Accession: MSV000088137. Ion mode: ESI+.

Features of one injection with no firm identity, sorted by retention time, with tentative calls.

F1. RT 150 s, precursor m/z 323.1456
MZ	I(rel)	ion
55.0546	36	C4H7+
70.0653	34	C4H8N+
72.0810	51	C4H10N+
79.0545	31	C6H7+
83.0493	36	C5H7O+
84.0809	64	C5H10N+
86.0600	36	C4H8NO+
86.0964	74	C5H12N+
95.0492	44	C6H7O+
95.0855	32	C7H11+
97.0647	32	C6H9O+
99.0439	40	C5H7O2+
101.0597	59	C5H9O2+
107.0855	34	C8H11+
109.0648	53	C7H9O+
114.0551	66	C5H8NO2+
116.0707	47	C5H10NO2+
120.0808	54	C8H10N+
121.1012	43	C9H13+
123.0805	51	C8H11O+
124.0759	193	C7H10NO+
125.0600	34	C7H9O2+
129.1025	103	C6H13N2O+
130.0866	69	C6H12NO2+
137.0965	31	C9H13O+
142.0501	193	C6H8NO3+
146.0926	293	C5H12N3O2+
149.0961	34
166.0863	55	C9H12NO2+
167.1063	38
180.1021	305	C10H14NO2+
181.0973	283	C9H13N2O2+
225.1228	47	C11H17N2O3+ loss of C2H2N4O
305.1363	59	C13H17N6O3+ loss of H2O
307.1505	39
323.1461	1000	precursor
Best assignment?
Tentative composition C13H19N6O4+. A better scan would help confirm this.
Possible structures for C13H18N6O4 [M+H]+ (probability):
- CCN(CC)CCNc1n[n+]([O-])c2cc([N+](=O)[O-])ccc2[n+]1[O-] 0.27
- not listed 0.73

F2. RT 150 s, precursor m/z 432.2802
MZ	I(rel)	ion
87.0441	55	C4H7O2+
89.0597	1000	C4H9O2+ (piece *CCOCCO)
90.0630	46
133.0861	556	C6H13O3+ (piece *CCOCCOCCO)
134.0894	42
177.1122	117	C8H17O4+ (piece *CCOCCOCCOCCO)
415.2535	76	C18H39O10+ loss of NH3
Which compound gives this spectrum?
[M+NH4]+ of C18H38O10, probably Nonaethylene glycol, OCCOCCOCCOCCOCCOCCOCCOCCOCCO. Likely class: Organooxygen compounds.
Possible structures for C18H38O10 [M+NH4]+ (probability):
- Nonaethylene glycol, OCCOCCOCCOCCOCCOCCOCCOCCOCCO 0.88
- not listed 0.12

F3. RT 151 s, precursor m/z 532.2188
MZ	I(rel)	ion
60.9378	40
69.0340	49	C4H5O+
70.0655	64	C4H8N+
72.0811	148	C4H10N+
75.0147	49
84.0809	64	C5H10N+
86.0966	179	C5H12N+
89.0234	74	C3H5O3+
91.8892	99
106.9812	50
121.9933	53
129.1024	83
145.0986	52
148.0695	58
155.9602	46
163.0391	61	C9H7O3+
164.9629	48
181.0498	74	C9H9O4+
218.8233	54
231.0651	78	C13H11O4+
238.8015	63
265.0862	90	C17H13O3+
275.0915	243	C15H15O5+
297.1133	71	C18H17O4+
342.1107	109	C19H18O6+•
413.1253	60
438.0146	56
472.7346	69
473.1441	1000	C24H25O10+ loss of C3H9N
474.1463	362
532.2189	141	precursor
Which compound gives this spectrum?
Tentative composition C27H34NO10+. A better scan would help confirm this.
